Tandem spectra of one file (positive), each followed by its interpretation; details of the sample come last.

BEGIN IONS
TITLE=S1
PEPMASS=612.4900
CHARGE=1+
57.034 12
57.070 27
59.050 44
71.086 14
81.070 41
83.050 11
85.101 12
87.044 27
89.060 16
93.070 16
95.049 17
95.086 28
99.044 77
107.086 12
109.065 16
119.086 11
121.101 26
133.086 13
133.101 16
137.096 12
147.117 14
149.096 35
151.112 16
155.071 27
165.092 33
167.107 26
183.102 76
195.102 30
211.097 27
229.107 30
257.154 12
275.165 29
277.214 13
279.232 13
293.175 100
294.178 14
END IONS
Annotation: By mass alone: 147.117 C11H15+, 133.101 C10H13+, 121.101 C9H13+, 119.086 C9H11+, 109.065 C7H9O+, 107.086 C8H11+, 95.086 C7H11+, 93.070 C7H9+, 89.060 C4H9O2+, 87.044 C4H7O2+, 85.101 C6H13+, 83.050 C5H7O+, 81.070 C6H9+, 71.086 C5H11+, 59.050 C3H7O+, 57.070 C4H9+, 57.034 C3H5O+. RT = 5.9 min

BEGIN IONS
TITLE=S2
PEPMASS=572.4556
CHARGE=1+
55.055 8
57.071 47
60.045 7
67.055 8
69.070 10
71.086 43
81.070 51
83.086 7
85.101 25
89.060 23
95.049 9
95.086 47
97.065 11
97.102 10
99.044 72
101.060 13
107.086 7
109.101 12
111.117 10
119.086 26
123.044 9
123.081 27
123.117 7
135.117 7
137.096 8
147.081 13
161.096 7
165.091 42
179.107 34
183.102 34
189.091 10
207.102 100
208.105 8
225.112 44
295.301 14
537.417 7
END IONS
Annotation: Best ion formula, uncertain: C32H62NO7+. (p = 0.78). RT = 5.9 min.
Fragment ions: m/z 537.417 C32H57O6+ loss of H2O + NH3; m/z 295.301 C20H39O+; m/z 225.112 C12H17O4+; m/z 207.102 C12H15O3+; m/z 189.091 C12H13O2+; m/z 183.102 C10H15O3+; m/z 179.107 C11H15O2+; m/z 165.091 C10H13O2+; m/z 161.096 C11H13O+; m/z 147.081 C10H11O+; m/z 137.096 C9H13O+; m/z 135.117 C10H15+; m/z 123.117 C9H15+; m/z 123.081 C8H11O+; m/z 123.044 C7H7O2+; m/z 119.086 C9H11+; m/z 111.117 C8H15+; m/z 109.101 C8H13+; m/z 107.086 C8H11+; m/z 101.060 C5H9O2+; m/z 99.044 C5H7O2+; m/z 97.102 C7H13+; m/z 97.065 C6H9O+; m/z 95.086 C7H11+; m/z 95.049 C6H7O+; m/z 85.101 C6H13+; m/z 83.086 C6H11+; m/z 81.070 C6H9+; m/z 71.086 C5H11+; m/z 69.070 C5H9+; m/z 67.055 C5H7+; m/z 57.071 C4H9+; m/z 55.055 C4H7+

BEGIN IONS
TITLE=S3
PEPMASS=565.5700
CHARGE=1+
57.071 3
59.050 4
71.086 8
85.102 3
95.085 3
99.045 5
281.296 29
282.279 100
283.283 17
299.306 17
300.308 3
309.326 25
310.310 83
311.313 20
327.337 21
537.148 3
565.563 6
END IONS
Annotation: [M+H]+ of C36H72N2O2; probably N-[2-(hexadecanoylamino)ethyl]octadecanamide, CCCCCCCCCCCCCCCCCC(=O)NCCNC(=O)CCCCCCCCCCCCCCC or a near isomer. Likely class: Fatty Acyls. (p = 0.73). RT = 5.9 min.
Fragment ions: m/z 565.563 C36H73N2O2+ (precursor); m/z 327.337 C20H43N2O+; m/z 310.310 C20H40NO+; m/z 309.326 C20H41N2+; m/z 299.306 C18H39N2O+; m/z 282.279 C18H36NO+; m/z 281.296 C18H37N2+; m/z 99.045 C5H7O2+; m/z 71.086 C5H11+
Ranked candidates for C36H72N2O2 [M+H]+: N-[2-(hexadecanoylamino)ethyl]octadecanamide, CCCCCCCCCCCCCCCCCC(=O)NCCNC(=O)CCCCCCCCCCCCCCC 0.73; not listed 0.27

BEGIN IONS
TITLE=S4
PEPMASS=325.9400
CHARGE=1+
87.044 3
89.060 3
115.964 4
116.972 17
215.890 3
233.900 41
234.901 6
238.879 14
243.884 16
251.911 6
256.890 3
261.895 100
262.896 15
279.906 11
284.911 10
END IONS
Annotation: Reads as inorganic or metal-containing ion. (p = 0.80). RT = 5.9 min

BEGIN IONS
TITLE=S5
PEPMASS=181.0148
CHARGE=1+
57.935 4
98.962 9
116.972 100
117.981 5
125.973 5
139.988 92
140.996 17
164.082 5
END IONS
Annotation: Reads as inorganic or metal-containing ion. (p = 0.80). RT = 6.0 min

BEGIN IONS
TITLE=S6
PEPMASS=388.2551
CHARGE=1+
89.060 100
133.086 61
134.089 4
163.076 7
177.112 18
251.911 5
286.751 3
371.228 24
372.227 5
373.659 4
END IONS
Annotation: [M+NH4]+ of C16H34O9, probably Octaethylene glycol, OCCOCCOCCOCCOCCOCCOCCOCCO. Likely class: Organooxygen compounds. (p = 0.89). RT = 6.0 min.
Fragment ions: m/z 371.228 C16H35O9+ loss of NH3; m/z 177.112 C8H17O4+ (piece *CCOCCOCCOCCO); m/z 163.076 C10H11O2+; m/z 133.086 C6H13O3+ (piece *CCOCCOCCO); m/z 89.060 C4H9O2+ (piece *CCOCCO)
Ranked candidates for C16H34O9 [M+NH4]+: Octaethylene glycol, OCCOCCOCCOCCOCCOCCOCCOCCO 0.89; not listed 0.11

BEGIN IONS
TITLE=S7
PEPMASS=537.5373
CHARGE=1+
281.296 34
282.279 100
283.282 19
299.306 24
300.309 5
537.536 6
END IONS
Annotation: Tentatively N-[2-(hexadecanoylamino)ethyl]hexadecanamide, CCCCCCCCCCCCCCCC(=O)NCCNC(=O)CCCCCCCCCCCCCCC or a related isomer (C34H68N2O2, [M+H]+). Likely class: Fatty Acyls. (p = 0.68). RT = 6.0 min.
Fragment ions: m/z 537.536 C34H69N2O2+ (precursor); m/z 299.306 C18H39N2O+; m/z 282.279 C18H36NO+; m/z 281.296 C18H37N2+
Ranked candidates for C34H68N2O2 [M+H]+: N-[2-(hexadecanoylamino)ethyl]hexadecanamide, CCCCCCCCCCCCCCCC(=O)NCCNC(=O)CCCCCCCCCCCCCCC 0.68; not listed 0.32

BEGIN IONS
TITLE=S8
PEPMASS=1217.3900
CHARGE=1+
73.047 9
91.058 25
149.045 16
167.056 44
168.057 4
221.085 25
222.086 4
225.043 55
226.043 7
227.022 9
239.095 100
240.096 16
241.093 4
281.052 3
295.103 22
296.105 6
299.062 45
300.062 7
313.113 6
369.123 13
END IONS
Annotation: Reads as siloxane background ion. (p = 0.95). RT = 6.0 min

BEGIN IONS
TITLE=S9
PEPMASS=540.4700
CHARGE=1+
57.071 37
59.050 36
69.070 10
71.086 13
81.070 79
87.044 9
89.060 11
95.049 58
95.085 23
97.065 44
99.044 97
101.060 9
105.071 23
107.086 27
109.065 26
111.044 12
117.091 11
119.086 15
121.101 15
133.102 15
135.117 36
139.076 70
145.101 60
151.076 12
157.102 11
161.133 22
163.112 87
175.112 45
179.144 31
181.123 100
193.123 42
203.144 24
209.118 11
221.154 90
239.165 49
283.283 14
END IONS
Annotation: By mass alone: 161.133 C12H17+, 157.102 C12H13+, 145.101 C11H13+, 135.117 C10H15+, 133.102 C10H13+, 121.101 C9H13+, 119.086 C9H11+, 107.086 C8H11+, 105.071 C8H9+, 95.085 C7H11+, 89.060 C4H9O2+, 87.044 C4H7O2+, 81.070 C6H9+, 71.086 C5H11+, 69.070 C5H9+, 59.050 C3H7O+, 57.071 C4H9+. RT = 6.0 min

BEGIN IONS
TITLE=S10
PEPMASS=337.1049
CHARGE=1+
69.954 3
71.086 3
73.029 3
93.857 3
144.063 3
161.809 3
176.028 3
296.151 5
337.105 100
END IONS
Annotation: Best ion formula, uncertain: C18H18NaO5+. A better scan would help confirm this. RT = 6.0 min

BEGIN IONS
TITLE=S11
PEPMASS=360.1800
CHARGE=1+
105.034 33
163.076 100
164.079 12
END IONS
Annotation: [M+NH4]+ of C20H22O5; best candidate, uncertain: Di(propylene glycol) dibenzoate, CC(COCC(C)OC(=O)c1ccccc1)OC(=O)c1ccccc1. Likely class: Benzene and substituted derivatives. (p = 0.63). RT = 6.1 min.
Fragment ions: m/z 163.076 C10H11O2+ loss of C10H15NO3; m/z 105.034 C7H5O+
Ranked candidates for C20H22O5 [M+NH4]+: Di(propylene glycol) dibenzoate, CC(COCC(C)OC(=O)c1ccccc1)OC(=O)c1ccccc1 0.63; 2-(2-benzoyloxypropoxy)propyl benzoate, CC(COC(=O)c1ccccc1)OCC(C)OC(=O)c1ccccc1 0.14; 2-(1-benzoyloxypropan-2-yloxy)propyl benzoate, CC(COC(=O)c1ccccc1)OC(C)COC(=O)c1ccccc1 0.06; 3-(3-benzoyloxypropoxy)propyl benzoate, O=C(OCCCOCCCOC(=O)c1ccccc1)c1ccccc1 0.04; not listed 0.13

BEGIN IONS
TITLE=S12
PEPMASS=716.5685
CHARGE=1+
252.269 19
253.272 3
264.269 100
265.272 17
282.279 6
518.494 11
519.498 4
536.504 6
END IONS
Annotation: Probably HexCer 34:1;O3, C40H77NO9, as [M+H]+. (p = 0.73). RT = 6.1 min.
Fragment ions: m/z 536.504 C34H66NO3+ loss of C6H12O6; m/z 518.494 C34H64NO2+ loss of C6H14O7; m/z 282.279 C18H36NO+; m/z 264.269 C18H34N+; m/z 252.269 C17H34N+

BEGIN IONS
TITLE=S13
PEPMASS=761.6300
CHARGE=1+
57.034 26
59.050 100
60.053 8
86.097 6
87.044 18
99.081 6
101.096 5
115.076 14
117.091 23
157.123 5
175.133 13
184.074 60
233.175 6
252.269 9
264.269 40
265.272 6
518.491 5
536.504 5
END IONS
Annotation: By mass alone: 87.044 C4H7O2+, 86.097 C5H12N+, 59.050 C3H7O+, 57.034 C3H5O+. RT = 6.1 min

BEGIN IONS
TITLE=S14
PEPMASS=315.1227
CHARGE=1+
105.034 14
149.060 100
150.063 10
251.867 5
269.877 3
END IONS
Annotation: [M+H]+ of C18H18O5, probably Diethylene glycol dibenzoate, O=C(OCCOCCOC(=O)c1ccccc1)c1ccccc1. (p = 0.84). RT = 6.1 min.
Fragment ions: m/z 149.060 C9H9O2+ (piece *CCOC(=O)c1ccccc1); m/z 105.034 C7H5O+ benzoyl
Ranked candidates for C18H18O5 [M+H]+: Diethylene glycol dibenzoate, O=C(OCCOCCOC(=O)c1ccccc1)c1ccccc1 0.84; not listed 0.16

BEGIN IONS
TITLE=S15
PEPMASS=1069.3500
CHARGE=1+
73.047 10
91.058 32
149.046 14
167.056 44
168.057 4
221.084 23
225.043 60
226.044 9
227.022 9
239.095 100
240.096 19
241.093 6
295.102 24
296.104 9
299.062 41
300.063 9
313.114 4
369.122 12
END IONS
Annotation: Reads as siloxane background ion. (p = 0.95). RT = 6.1 min

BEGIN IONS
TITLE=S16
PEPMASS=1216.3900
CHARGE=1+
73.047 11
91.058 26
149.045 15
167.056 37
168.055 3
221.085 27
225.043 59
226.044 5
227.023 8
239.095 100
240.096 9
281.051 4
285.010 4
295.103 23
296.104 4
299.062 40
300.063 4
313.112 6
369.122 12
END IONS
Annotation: Reads as siloxane background ion. (p = 0.95). RT = 6.2 min

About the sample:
Organism: Homo sapiens
Mass spectrometer: Q Exactive
Extract: ethanol-water (9:1)
Time: day 2
Method: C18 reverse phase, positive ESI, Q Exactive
Material: feces
Tags: SEED, untargeted metabolomics, fecal
